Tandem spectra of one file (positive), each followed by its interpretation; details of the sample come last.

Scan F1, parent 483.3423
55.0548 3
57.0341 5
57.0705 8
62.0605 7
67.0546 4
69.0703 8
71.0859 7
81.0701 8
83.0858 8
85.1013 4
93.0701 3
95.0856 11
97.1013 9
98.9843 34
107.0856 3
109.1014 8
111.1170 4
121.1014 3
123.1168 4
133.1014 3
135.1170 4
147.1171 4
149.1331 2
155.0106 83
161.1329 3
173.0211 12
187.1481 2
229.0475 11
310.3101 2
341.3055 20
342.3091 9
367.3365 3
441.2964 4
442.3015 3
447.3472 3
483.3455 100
Fragments with one fitting formula: 135.1170 C10H15+, 111.1170 C8H15+, 109.1014 C8H13+, 97.1013 C7H13+, 95.0856 C7H11+, 85.1013 C6H13+, 83.0858 C6H11+, 81.0701 C6H9+, 71.0859 C5H11+, 69.0703 C5H9+, 62.0605 C2H8NO+, 57.0705 C4H9+, 57.0341 C3H5O+. Formula candidates: C29H48NaO4+ 0.08. It comes off at 5.4 min.

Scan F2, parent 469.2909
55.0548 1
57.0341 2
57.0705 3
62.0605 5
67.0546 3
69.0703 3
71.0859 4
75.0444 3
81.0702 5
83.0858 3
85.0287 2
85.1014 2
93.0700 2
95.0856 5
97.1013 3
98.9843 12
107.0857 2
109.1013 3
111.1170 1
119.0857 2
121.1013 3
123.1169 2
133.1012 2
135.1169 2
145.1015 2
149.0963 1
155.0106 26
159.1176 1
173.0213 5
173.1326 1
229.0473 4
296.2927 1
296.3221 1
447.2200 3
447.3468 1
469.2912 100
Likely the lipid LPG O-16:1 (C22H45O8P, [M+H]+). Estimated probability 0.88. It comes off at 5.4 min.
Annotated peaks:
55.0548 C4H7+
57.0341 C3H5O+
57.0705 C4H9+
67.0546 C5H7+
69.0703 C5H9+
71.0859 C5H11+
75.0444 C3H7O2+
81.0702 C6H9+
83.0858 C6H11+
85.0287 C4H5O2+
85.1014 C6H13+
93.0700 C7H9+
95.0856 C7H11+
97.1013 C7H13+
98.9843 H4O4P+
107.0857 C8H11+
109.1013 C8H13+
111.1170 C8H15+
119.0857 C9H11+
123.1169 C9H15+
133.1012 C10H13+
135.1169 C10H15+
145.1015 C11H13+
149.0963 C10H13O+
155.0106 C3H8O5P+
159.1176 C12H15+
173.0213 C3H10O6P+
173.1326 C13H17+
229.0473 C6H14O7P+
469.2912 C22H46O8P+ (precursor)

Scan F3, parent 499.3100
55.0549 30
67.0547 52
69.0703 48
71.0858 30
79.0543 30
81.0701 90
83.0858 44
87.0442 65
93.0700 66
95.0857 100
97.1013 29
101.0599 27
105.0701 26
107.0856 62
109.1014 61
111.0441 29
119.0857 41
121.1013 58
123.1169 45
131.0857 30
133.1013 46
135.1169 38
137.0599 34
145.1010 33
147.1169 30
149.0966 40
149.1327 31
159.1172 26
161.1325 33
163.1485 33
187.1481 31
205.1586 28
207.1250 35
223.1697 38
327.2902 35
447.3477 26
Fragments with one fitting formula: 163.1485 C12H19+, 161.1325 C12H17+, 159.1172 C12H15+, 149.1327 C11H17+, 149.0966 C10H13O+, 147.1169 C11H15+, 145.1010 C11H13+, 135.1169 C10H15+, 133.1013 C10H13+, 131.0857 C10H11+, 123.1169 C9H15+, 119.0857 C9H11+, 109.1014 C8H13+, 107.0856 C8H11+, 105.0701 C8H9+, 97.1013 C7H13+, 95.0857 C7H11+, 93.0700 C7H9+, 87.0442 C4H7O2+, 83.0858 C6H11+, 81.0701 C6H9+, 79.0543 C6H7+, 71.0858 C5H11+, 69.0703 C5H9+, 67.0547 C5H7+, 55.0549 C4H7+. Formula candidates: C23H47O11+ 0.31; C27H47O6S+ 0.13. It comes off at 5.4 min.

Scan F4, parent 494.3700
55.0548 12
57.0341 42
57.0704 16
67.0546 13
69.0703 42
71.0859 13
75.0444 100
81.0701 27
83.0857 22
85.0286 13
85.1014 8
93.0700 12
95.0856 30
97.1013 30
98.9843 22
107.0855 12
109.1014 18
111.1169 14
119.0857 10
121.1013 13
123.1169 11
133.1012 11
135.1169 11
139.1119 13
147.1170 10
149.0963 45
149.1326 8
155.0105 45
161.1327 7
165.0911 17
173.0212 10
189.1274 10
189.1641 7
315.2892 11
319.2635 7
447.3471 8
Fragments with one fitting formula: 161.1327 C12H17+, 149.1326 C11H17+, 147.1170 C11H15+, 135.1169 C10H15+, 133.1012 C10H13+, 123.1169 C9H15+, 119.0857 C9H11+, 111.1169 C8H15+, 109.1014 C8H13+, 107.0855 C8H11+, 97.1013 C7H13+, 95.0856 C7H11+, 93.0700 C7H9+, 85.1014 C6H13+, 85.0286 C4H5O2+, 83.0857 C6H11+, 81.0701 C6H9+, 75.0444 C3H7O2+, 71.0859 C5H11+, 69.0703 C5H9+, 67.0546 C5H7+, 57.0704 C4H9+, 57.0341 C3H5O+, 55.0548 C4H7+. It comes off at 5.4 min.

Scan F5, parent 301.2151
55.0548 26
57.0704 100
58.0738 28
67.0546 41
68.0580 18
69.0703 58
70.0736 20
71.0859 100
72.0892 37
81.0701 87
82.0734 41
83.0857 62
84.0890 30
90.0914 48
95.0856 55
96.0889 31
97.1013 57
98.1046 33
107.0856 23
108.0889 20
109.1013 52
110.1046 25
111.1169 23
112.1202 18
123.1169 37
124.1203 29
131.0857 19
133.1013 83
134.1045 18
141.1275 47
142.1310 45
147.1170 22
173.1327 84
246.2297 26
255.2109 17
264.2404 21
Ion formula probably C20H29O2+. Estimated probability 0.84. It comes off at 5.4 min.
Annotated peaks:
55.0548 C4H7+
57.0704 C4H9+
67.0546 C5H7+
69.0703 C5H9+
71.0859 C5H11+
81.0701 C6H9+
83.0857 C6H11+
95.0856 C7H11+
97.1013 C7H13+
107.0856 C8H11+
109.1013 C8H13+
111.1169 C8H15+
123.1169 C9H15+
131.0857 C10H11+
133.1013 C10H13+
141.1275 C9H17O+
147.1170 C11H15+
173.1327 C13H17+
255.2109 C19H27+ (CH2O2 lost)

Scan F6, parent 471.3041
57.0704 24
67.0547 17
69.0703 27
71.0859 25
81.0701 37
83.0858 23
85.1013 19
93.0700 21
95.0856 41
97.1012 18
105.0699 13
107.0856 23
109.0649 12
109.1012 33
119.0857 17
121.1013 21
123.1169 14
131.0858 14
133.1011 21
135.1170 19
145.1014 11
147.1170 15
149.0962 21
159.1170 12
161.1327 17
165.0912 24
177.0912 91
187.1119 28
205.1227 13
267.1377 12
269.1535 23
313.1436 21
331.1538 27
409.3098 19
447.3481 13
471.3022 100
Fragments with one fitting formula: 161.1327 C12H17+, 159.1170 C12H15+, 147.1170 C11H15+, 145.1014 C11H13+, 135.1170 C10H15+, 133.1011 C10H13+, 131.0858 C10H11+, 123.1169 C9H15+, 119.0857 C9H11+, 109.1012 C8H13+, 107.0856 C8H11+, 105.0699 C8H9+, 97.1012 C7H13+, 95.0856 C7H11+, 93.0700 C7H9+, 85.1013 C6H13+, 83.0858 C6H11+, 81.0701 C6H9+, 71.0859 C5H11+, 69.0703 C5H9+, 67.0547 C5H7+, 57.0704 C4H9+. It comes off at 5.5 min.

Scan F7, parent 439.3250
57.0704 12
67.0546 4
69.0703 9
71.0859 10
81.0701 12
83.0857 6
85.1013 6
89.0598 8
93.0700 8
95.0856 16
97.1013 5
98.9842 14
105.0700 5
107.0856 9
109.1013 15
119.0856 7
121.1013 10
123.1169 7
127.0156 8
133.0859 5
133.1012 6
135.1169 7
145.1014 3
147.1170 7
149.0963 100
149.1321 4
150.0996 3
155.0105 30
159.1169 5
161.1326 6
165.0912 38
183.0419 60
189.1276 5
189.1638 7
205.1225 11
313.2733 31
Fragments with one fitting formula: 161.1326 C12H17+, 147.1170 C11H15+, 135.1169 C10H15+, 133.1012 C10H13+, 123.1169 C9H15+, 119.0856 C9H11+, 109.1013 C8H13+, 107.0856 C8H11+, 105.0700 C8H9+, 95.0856 C7H11+, 93.0700 C7H9+, 89.0598 C4H9O2+, 85.1013 C6H13+, 83.0857 C6H11+, 81.0701 C6H9+, 71.0859 C5H11+, 69.0703 C5H9+, 57.0704 C4H9+. It comes off at 5.5 min.

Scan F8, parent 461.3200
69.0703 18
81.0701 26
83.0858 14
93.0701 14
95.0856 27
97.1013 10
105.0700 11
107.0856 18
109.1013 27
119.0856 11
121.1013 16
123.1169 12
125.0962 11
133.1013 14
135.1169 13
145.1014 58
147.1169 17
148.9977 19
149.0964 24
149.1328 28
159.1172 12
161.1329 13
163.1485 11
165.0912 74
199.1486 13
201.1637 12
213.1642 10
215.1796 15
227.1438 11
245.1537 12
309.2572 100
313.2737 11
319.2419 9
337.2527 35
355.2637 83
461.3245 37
Fragments with one fitting formula: 163.1485 C12H19+, 161.1329 C12H17+, 159.1172 C12H15+, 149.1328 C11H17+, 147.1169 C11H15+, 145.1014 C11H13+, 135.1169 C10H15+, 133.1013 C10H13+, 123.1169 C9H15+, 119.0856 C9H11+, 109.1013 C8H13+, 107.0856 C8H11+, 105.0700 C8H9+, 97.1013 C7H13+, 95.0856 C7H11+, 93.0701 C7H9+, 83.0858 C6H11+, 81.0701 C6H9+, 69.0703 C5H9+. It comes off at 5.5 min.

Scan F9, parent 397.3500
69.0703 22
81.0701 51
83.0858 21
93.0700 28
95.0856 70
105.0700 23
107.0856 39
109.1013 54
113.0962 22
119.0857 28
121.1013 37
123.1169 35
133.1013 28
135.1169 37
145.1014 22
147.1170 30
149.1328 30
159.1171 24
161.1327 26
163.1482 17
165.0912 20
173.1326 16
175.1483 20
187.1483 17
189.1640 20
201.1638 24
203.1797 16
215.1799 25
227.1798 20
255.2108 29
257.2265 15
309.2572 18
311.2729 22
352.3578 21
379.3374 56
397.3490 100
Fragments with one fitting formula: 173.1326 C13H17+, 163.1482 C12H19+, 161.1327 C12H17+, 159.1171 C12H15+, 149.1328 C11H17+, 147.1170 C11H15+, 145.1014 C11H13+, 135.1169 C10H15+, 133.1013 C10H13+, 123.1169 C9H15+, 119.0857 C9H11+, 109.1013 C8H13+, 107.0856 C8H11+, 105.0700 C8H9+, 95.0856 C7H11+, 93.0700 C7H9+, 83.0858 C6H11+, 81.0701 C6H9+, 69.0703 C5H9+. It comes off at 5.5 min.

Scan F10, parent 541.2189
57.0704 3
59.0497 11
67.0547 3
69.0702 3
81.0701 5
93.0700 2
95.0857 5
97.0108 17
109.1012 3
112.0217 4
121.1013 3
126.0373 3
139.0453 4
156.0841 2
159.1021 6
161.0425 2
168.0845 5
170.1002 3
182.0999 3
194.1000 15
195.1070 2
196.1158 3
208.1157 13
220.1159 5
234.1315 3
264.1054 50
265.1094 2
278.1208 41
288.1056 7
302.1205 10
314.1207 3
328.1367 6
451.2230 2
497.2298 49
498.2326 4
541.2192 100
Ion formula probably C29H37N2O4S2+. Estimated probability 0.62. It comes off at 5.5 min.
Annotated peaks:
57.0704 C4H9+
59.0497 C3H7O+
67.0547 C5H7+
69.0702 C5H9+
81.0701 C6H9+
93.0700 C7H9+
95.0857 C7H11+
97.0108 C5H5S+
109.1012 C8H13+
112.0217 C5H6NS+
126.0373 C6H8NS+
156.0841 C8H14NS+
159.1021 C8H15O3+
161.0425 C10H9S+
168.0845 C9H14NS+
170.1002 C9H16NS+
182.0999 C10H16NS+
194.1000 C11H16NS+
196.1158 C11H18NS+
208.1157 C12H18NS+
220.1159 C13H18NS+
234.1315 C14H20NS+
264.1054 C14H18NO2S+
278.1208 C15H20NO2S+
288.1056 C16H18NO2S+
302.1205 C17H20NO2S+
314.1207 C18H20NO2S+
328.1367 C19H22NO2S+
451.2230 C27H35N2S2+ (C2H2O4 lost)
497.2298 C28H37N2O2S2+ (CO2 lost)
541.2192 C29H37N2O4S2+ (precursor)
Structure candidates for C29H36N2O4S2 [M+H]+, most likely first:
COc1ccc(CCN(Cc2cccs2)C(=O)CN(C(=O)Cc2cccs2)C2CCCCC2)cc1OC 10%
none of these 90%

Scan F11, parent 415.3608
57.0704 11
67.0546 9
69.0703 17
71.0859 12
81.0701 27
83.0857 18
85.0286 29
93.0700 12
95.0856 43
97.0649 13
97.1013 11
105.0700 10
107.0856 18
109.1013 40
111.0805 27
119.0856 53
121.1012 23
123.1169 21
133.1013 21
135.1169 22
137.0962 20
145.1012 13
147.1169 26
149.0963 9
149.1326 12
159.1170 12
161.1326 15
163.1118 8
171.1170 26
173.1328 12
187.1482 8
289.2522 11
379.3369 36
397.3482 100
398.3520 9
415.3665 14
Ion formula probably C24H48NO4+. What was isolated is the M+1 isotope of that ion. Estimated probability 0.83. It comes off at 5.6 min.

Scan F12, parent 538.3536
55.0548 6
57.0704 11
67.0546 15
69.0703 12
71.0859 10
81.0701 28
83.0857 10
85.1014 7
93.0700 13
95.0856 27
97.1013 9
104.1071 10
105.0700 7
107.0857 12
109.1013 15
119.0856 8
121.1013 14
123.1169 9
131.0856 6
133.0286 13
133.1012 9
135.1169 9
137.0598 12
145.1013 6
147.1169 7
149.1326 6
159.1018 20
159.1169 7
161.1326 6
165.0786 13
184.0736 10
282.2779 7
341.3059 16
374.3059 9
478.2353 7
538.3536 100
Fragments with one fitting formula: 161.1326 C12H17+, 159.1169 C12H15+, 149.1326 C11H17+, 147.1169 C11H15+, 145.1013 C11H13+, 135.1169 C10H15+, 133.1012 C10H13+, 131.0856 C10H11+, 123.1169 C9H15+, 119.0856 C9H11+, 109.1013 C8H13+, 107.0857 C8H11+, 105.0700 C8H9+, 104.1071 C5H14NO+, 97.1013 C7H13+, 95.0856 C7H11+, 93.0700 C7H9+, 85.1014 C6H13+, 83.0857 C6H11+, 81.0701 C6H9+, 71.0859 C5H11+, 69.0703 C5H9+, 67.0546 C5H7+, 57.0704 C4H9+, 55.0548 C4H7+. Formula candidates: C33H48NO5+ 0.41. It comes off at 5.6 min.

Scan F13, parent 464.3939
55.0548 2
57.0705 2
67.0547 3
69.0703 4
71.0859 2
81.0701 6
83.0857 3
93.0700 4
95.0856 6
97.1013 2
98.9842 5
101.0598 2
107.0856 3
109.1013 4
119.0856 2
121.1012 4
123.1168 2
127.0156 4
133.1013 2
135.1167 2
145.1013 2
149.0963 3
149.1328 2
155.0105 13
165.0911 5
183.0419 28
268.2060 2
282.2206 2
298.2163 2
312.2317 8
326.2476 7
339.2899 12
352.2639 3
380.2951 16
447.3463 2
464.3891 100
Fragments with one fitting formula: 149.1328 C11H17+, 145.1013 C11H13+, 135.1167 C10H15+, 133.1013 C10H13+, 123.1168 C9H15+, 119.0856 C9H11+, 109.1013 C8H13+, 107.0856 C8H11+, 97.1013 C7H13+, 95.0856 C7H11+, 93.0700 C7H9+, 83.0857 C6H11+, 81.0701 C6H9+, 71.0859 C5H11+, 69.0703 C5H9+, 67.0547 C5H7+, 57.0705 C4H9+, 55.0548 C4H7+. It comes off at 5.6 min.

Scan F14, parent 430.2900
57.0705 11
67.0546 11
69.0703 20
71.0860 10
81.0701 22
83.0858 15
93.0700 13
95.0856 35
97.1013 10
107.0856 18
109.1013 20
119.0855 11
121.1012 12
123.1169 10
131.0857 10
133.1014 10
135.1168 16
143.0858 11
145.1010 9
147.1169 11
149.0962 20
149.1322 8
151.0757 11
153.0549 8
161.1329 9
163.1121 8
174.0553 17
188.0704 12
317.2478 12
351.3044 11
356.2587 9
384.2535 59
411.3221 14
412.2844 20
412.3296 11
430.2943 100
Fragments with one fitting formula: 161.1329 C12H17+, 149.1322 C11H17+, 147.1169 C11H15+, 145.1010 C11H13+, 143.0858 C11H11+, 135.1168 C10H15+, 133.1014 C10H13+, 131.0857 C10H11+, 123.1169 C9H15+, 119.0855 C9H11+, 109.1013 C8H13+, 107.0856 C8H11+, 97.1013 C7H13+, 95.0856 C7H11+, 93.0700 C7H9+, 83.0858 C6H11+, 81.0701 C6H9+, 71.0860 C5H11+, 69.0703 C5H9+, 67.0546 C5H7+, 57.0705 C4H9+. It comes off at 5.6 min.

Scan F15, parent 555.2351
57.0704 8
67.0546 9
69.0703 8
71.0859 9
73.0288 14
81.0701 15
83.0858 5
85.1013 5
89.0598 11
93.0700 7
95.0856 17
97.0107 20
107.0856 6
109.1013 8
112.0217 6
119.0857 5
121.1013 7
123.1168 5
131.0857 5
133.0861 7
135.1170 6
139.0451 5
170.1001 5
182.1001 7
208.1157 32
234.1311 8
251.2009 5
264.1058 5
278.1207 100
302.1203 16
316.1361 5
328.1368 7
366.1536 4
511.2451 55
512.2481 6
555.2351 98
Possibly a dimer of the ion at 278.1207. Precursor loses CO2 to 511.2451. Fragments with one fitting formula: 135.1170 C10H15+, 119.0857 C9H11+, 109.1013 C8H13+, 107.0856 C8H11+, 95.0856 C7H11+, 93.0700 C7H9+, 89.0598 C4H9O2+, 85.1013 C6H13+, 81.0701 C6H9+, 73.0288 C3H5O2+, 71.0859 C5H11+, 69.0703 C5H9+, 67.0546 C5H7+, 57.0704 C4H9+. It comes off at 5.6 min.

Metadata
Organism or sample type: Homo sapiens
Instrument: Q Exactive
Run details: clinical group: healthy; extract: ethanol-water (9:1); method: C18 positive ESI, Q Exactive; material: feces
Title: Amerindians UrbanizationGradient
